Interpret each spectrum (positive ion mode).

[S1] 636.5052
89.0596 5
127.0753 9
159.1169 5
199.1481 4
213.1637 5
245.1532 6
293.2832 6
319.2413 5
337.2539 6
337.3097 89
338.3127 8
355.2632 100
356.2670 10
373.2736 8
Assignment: The ion is C34H70NO9+. This scan alone may not settle the call. Some main peaks are unassigned, so the spectrum may be mixed. Eluted at 538 s.

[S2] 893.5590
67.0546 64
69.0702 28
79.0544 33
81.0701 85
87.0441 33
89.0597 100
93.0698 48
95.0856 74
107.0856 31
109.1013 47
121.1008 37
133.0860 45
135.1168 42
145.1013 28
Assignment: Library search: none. Formula: undetermined. By mass alone: 145.1013 C11H13+, 135.1168 C10H15+, 121.1008 C9H13+, 109.1013 C8H13+, 107.0856 C8H11+, 95.0856 C7H11+, 93.0698 C7H9+, 89.0597 C4H9O2+, 87.0441 C4H7O2+, 81.0701 C6H9+, 79.0544 C6H7+, 69.0702 C5H9+, 67.0546 C5H7+. Possible markers: 89.0597 (polyethylene glycol unit). Eluted at 538 s.

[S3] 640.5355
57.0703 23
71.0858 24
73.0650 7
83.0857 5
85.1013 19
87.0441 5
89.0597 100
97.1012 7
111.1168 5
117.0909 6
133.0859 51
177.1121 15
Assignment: Tentatively CCCCCCCCCCCCCCCCCCOCCOCCOCCOCCOCCOCCOCCOCCO or a related isomer (C34H70O9, [M+NH4]+). Likely class: Organooxygen compounds. (p = 0.62). Eluted at 538 s.
Assigned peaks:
- 117.0909 C6H13O2+
- 111.1168 C8H15+
- 97.1012 C7H13+
- 87.0441 C4H7O2+
- 85.1013 C6H13+
- 83.0857 C6H11+
- 73.0650 C4H9O+
- 71.0858 C5H11+
- 57.0703 C4H9+
Chance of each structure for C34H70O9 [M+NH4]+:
- 62% CCCCCCCCCCCCCCCCCCOCCOCCOCCOCCOCCOCCOCCOCCO
- 38% none of these

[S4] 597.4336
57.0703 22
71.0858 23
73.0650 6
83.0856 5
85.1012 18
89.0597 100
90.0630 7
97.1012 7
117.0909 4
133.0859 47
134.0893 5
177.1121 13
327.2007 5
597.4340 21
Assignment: Tentative composition C32H62NaO8+. Another ion of the same compound would help confirm this. (p = 0.57). Eluted at 539 s.
Assigned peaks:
- 597.4340 C32H62NaO8+ (precursor)
- 327.2007 C14H31O8+
- 117.0909 C6H13O2+
- 97.1012 C7H13+
- 85.1012 C6H13+
- 83.0856 C6H11+
- 73.0650 C4H9O+
- 71.0858 C5H11+
- 57.0703 C4H9+

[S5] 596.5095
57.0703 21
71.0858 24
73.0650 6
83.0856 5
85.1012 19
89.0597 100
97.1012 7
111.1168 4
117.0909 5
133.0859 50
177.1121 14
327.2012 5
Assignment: Tentatively CCCCCCCCCCCCCCCCCCOCCOCCOCCOCCOCCOCCOCCO or a related isomer (C32H66O8, [M+NH4]+). Likely class: Organooxygen compounds. (p = 0.51). Eluted at 539 s.
Assigned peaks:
- 327.2012 C14H31O8+
- 117.0909 C6H13O2+
- 111.1168 C8H15+
- 97.1012 C7H13+
- 85.1012 C6H13+
- 83.0856 C6H11+
- 73.0650 C4H9O+
- 71.0858 C5H11+
- 57.0703 C4H9+
Chance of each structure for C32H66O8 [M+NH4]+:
- 51% CCCCCCCCCCCCCCCCCCOCCOCCOCCOCCOCCOCCOCCO
- 49% none of these

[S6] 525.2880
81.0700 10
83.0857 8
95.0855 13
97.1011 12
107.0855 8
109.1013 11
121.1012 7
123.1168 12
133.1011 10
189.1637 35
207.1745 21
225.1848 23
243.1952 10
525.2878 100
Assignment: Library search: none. Candidate ion formulas, none certain: C28H45O7S+ (100% of fragment height); C24H45O12+ (100% of fragment height). By mass alone: 123.1168 C9H15+, 121.1012 C9H13+, 109.1013 C8H13+, 107.0855 C8H11+, 97.1011 C7H13+, 95.0855 C7H11+, 83.0857 C6H11+, 81.0700 C6H9+. Eluted at 540 s.

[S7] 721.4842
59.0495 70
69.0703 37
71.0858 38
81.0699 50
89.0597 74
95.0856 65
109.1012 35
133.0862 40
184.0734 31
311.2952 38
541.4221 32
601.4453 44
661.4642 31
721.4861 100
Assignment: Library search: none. Candidate ion formulas, none certain: C36H69N2O12+ (100% of fragment height). Losses from the precursor: C2H4O2 to 661.4642, C6H12O6 to 541.4221. By mass alone: 109.1012 C8H13+, 95.0856 C7H11+, 89.0597 C4H9O2+, 81.0699 C6H9+, 71.0858 C5H11+, 69.0703 C5H9+, 59.0495 C3H7O+. Possible markers: 89.0597 (polyethylene glycol unit). Eluted at 541 s.

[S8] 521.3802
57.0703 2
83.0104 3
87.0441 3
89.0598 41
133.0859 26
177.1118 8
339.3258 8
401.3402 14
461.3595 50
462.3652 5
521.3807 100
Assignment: Likely formula C29H54O6 ([M+Na]+, ion C29H54NaO6+). This scan alone may not settle the call. (p = 0.91). Eluted at 541 s.
Assigned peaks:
- 521.3807 C29H54NaO6+ (precursor)
- 461.3595 C27H50NaO4+ (loss of C2H4O2)
- 339.3258 C22H43O2+
- 87.0441 C4H7O2+
- 83.0104 C2H4NaO2+
- 57.0703 C4H9+

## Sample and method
Sample origin: Homo sapiens
Acquired on: Q Exactive
Study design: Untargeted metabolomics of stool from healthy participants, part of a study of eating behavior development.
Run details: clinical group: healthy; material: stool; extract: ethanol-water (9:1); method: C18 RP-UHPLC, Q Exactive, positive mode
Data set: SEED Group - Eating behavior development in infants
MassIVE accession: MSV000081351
